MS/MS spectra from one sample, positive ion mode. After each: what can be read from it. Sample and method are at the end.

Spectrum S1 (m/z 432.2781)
strong (>30%): 89.0591 [C4H9O2+] 133.0852 [C6H13O3+]
medium (5-30%): 415.2515 [C18H39O10+ (loss of NH3)] 177.1109 [C8H17O4+] 87.0434 [C4H7O2+]
weak (<5%): 221.1378 [C10H21O5+] 327.1991 131.0699 371.2277 107.0698 283.1751
Interpretation: [M+NH4]+ of C18H38O10, probably Nonaethylene glycol, OCCOCCOCCOCCOCCOCCOCCOCCOCCO. Likely class: Organooxygen compounds. Confidence 0.88. tR 221 s.
Structure candidates for C18H38O10 [M+NH4]+, most likely first: Nonaethylene glycol, OCCOCCOCCOCCOCCOCCOCCOCCOCCO 0.88; other 0.12

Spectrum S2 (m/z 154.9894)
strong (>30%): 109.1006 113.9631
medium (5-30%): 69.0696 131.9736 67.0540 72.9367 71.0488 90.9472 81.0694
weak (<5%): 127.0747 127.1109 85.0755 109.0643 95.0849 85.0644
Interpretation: Probably not a sample metabolite as such: iron adduct ion, FeC4H7N2O+. This scan alone may not settle the call. Confidence 0.87. tR 216 s.

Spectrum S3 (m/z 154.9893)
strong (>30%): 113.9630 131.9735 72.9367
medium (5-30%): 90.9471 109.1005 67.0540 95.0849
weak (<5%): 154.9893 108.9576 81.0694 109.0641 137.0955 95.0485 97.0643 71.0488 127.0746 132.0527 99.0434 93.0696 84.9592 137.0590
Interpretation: Reads as inorganic or metal-containing ion. Confidence 0.80. tR 228 s.

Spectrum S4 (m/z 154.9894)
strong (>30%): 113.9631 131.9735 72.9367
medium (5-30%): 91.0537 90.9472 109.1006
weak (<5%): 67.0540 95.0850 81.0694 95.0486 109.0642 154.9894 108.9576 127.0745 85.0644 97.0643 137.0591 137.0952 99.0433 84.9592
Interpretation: Reads as inorganic or metal-containing ion. Confidence 0.80. tR 222 s.

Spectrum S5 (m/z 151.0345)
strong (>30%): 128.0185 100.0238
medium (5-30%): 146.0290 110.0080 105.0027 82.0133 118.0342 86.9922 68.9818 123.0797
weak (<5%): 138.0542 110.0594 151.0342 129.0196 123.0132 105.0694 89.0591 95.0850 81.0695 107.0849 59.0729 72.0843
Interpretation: Probably not a sample metabolite as such: magnesium adduct ion, MgC5H7N2O2+. Confidence 0.79. tR 219 s.

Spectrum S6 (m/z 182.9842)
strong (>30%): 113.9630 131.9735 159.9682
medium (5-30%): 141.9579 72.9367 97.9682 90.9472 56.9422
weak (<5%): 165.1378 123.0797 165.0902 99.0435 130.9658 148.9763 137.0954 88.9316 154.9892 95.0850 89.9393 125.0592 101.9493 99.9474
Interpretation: Reads as inorganic or metal-containing ion. Confidence 0.80. tR 220 s.

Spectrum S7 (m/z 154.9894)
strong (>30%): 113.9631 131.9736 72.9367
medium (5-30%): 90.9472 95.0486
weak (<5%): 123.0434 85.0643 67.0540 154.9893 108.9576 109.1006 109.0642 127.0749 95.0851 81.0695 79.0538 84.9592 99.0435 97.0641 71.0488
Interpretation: Reads as inorganic or metal-containing ion. Confidence 0.80. tR 204 s.

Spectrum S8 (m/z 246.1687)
strong (>30%): 169.0854 [C9H13O3+ (loss of C3H11NO)] 229.1059 183.1005 [C10H15O3+ (loss of C2H9NO)] 172.1319 [C9H18NO2+ (loss of C3H6O2)] 222.9304 211.0947 182.0807
medium (5-30%): 128.0696 [C6H10NO2+] 228.1569 222.8988 147.0793 [C10H11O+ (loss of C2H13NO3)] 126.0540 [C6H8NO2+] 228.1192 240.9095 228.0994 98.9030 228.1776 86.0594 [C4H8NO+] 226.8934 168.1006 [C9H14NO2+ (loss of C3H10O2)] 97.1009 [C7H13+] 100.0758 [C5H10NO+]
Interpretation: Best ion formula, uncertain: C12H24NO4+. Confidence 0.65. tR 247 s.

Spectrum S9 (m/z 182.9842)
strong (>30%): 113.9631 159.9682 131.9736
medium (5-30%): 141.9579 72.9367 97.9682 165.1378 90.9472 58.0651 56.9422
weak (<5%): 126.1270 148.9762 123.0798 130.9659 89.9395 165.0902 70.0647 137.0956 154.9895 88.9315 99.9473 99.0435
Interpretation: Reads as inorganic or metal-containing ion. Confidence 0.80. tR 231 s.

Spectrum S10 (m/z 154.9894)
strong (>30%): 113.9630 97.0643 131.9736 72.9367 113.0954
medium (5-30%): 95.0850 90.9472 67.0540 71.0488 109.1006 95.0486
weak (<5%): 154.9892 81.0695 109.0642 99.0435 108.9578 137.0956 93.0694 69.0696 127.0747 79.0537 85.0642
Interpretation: Probably not a sample metabolite as such: iron adduct ion, FeC4H7N2O+. Confidence 0.89. tR 247 s.

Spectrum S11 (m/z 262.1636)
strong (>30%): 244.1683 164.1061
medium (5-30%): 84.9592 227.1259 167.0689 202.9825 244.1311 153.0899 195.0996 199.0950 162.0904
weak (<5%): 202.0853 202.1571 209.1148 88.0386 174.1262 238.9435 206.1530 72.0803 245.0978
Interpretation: Composition C12H24NO5+; not identified further. This scan alone may not settle the call. tR 250 s.

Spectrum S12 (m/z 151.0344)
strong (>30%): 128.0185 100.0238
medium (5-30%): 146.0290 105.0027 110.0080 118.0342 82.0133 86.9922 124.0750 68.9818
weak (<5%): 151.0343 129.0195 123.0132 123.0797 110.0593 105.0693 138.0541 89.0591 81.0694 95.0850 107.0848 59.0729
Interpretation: Probably not a sample metabolite as such: magnesium adduct ion, MgC5H7N2O2+. Confidence 0.79. tR 212 s.

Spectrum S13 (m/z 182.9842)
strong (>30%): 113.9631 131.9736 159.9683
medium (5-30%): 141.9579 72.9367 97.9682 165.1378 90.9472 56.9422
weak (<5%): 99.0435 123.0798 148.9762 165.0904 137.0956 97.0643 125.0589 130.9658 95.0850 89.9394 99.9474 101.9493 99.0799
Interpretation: Reads as inorganic or metal-containing ion. Confidence 0.80. tR 204 s.

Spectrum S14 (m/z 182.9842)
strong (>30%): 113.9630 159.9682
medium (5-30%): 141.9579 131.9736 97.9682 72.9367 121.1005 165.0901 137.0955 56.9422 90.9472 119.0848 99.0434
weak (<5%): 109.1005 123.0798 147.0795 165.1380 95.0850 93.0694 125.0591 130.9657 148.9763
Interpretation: Probably not a sample metabolite as such: iron adduct ion, FeC5H7N2O2+. Confidence 0.93. tR 215 s.

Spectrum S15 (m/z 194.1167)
strong (>30%): 194.1166 [C11H16NO2+ (precursor)]
medium (5-30%): 135.0434 [C8H7O2+ (loss of C3H9N)] 58.0651 [C3H8N+]
weak (<5%): 170.9720 176.1423 176.1057 [C11H14NO+ (loss of H2O)] 141.9695 59.0491 [C3H7O+] 176.0694 149.0592 [C9H9O2+ (loss of C2H7N)] 148.0752 [C9H10NO+ (loss of C2H6O)] 166.1216 [C10H16NO+ (loss of CO)] 89.0593 148.1108 138.0654 162.0903 60.0524 177.1387 109.9576 149.0956 166.0850 107.0487
Interpretation: Tentatively (4-carboxyphenyl)methyl-trimethylazanium, C[N+](C)(C)Cc1ccc(C(=O)O)cc1 or a related isomer (C11H16NO2, [M]+). Confidence 0.51. tR 204 s.
Structure candidates for C11H16NO2 [M]+, most likely first: (4-carboxyphenyl)methyl-trimethylazanium, C[N+](C)(C)Cc1ccc(C(=O)O)cc1 0.32; (3-carboxyphenyl)methyl-trimethylazanium, C[N+](C)(C)Cc1cccc(C(=O)O)c1 0.06; other 0.62

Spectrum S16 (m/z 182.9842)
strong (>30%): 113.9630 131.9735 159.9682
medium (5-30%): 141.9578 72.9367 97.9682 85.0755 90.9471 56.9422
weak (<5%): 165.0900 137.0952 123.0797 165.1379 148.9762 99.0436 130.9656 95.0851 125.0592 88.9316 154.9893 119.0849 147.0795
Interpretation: Reads as inorganic or metal-containing ion. Confidence 0.80. tR 226 s.

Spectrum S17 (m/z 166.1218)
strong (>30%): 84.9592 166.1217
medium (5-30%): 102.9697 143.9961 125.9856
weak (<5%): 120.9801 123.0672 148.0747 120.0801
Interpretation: Best ion formula, uncertain: C10H16NO+. The call may need more than this one scan. Much of the strong signal is not assigned to this ion. tR 204 s.

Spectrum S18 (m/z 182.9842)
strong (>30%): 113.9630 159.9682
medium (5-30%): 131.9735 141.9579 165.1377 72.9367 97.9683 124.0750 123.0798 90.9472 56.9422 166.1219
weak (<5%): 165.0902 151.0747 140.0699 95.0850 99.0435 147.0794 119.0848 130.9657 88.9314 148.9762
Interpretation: Reads as inorganic or metal-containing ion. Confidence 0.80. tR 237 s.

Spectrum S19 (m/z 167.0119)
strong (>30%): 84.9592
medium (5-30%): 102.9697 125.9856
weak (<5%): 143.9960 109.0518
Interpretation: Reads as inorganic or metal-containing ion. Confidence 0.80. tR 245 s.

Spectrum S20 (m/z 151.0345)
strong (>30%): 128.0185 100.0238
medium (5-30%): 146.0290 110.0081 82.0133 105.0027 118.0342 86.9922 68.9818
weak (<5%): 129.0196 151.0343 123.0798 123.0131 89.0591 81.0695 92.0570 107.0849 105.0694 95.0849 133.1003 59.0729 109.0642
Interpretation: Probably not a sample metabolite as such: magnesium adduct ion, MgC5H7N2O2+. Confidence 0.79. tR 230 s.

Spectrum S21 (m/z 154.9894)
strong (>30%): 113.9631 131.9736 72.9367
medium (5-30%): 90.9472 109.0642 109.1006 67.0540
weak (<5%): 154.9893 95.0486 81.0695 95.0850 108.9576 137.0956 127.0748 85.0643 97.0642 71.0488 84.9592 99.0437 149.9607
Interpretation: Reads as inorganic or metal-containing ion. Confidence 0.80. tR 240 s.

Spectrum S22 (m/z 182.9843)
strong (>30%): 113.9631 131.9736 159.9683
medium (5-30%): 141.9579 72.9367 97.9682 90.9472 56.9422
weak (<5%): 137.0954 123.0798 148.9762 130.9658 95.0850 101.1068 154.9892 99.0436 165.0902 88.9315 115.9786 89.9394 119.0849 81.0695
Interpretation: Reads as inorganic or metal-containing ion. Confidence 0.80. tR 248 s.

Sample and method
Listed for the study as a whole: environmental samples, Synechococcus
MS platform: Q Exactive Plus
Study design: Interlaboratory comparison of LC-MS analysis of marine dissolved organic matter and algal extracts. Samples include an algal extract (A), a marine sample (M), and mixtures of the algal extract spiked into M at different amounts, run in triplicate.
Preparation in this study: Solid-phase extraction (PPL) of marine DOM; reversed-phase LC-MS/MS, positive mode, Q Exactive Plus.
Sample metadata: method: positive mode MS2, Q Exactive Plus; material: algal extract
Title: DOM Inter-Laboratory-LCMS-2021-Lab030
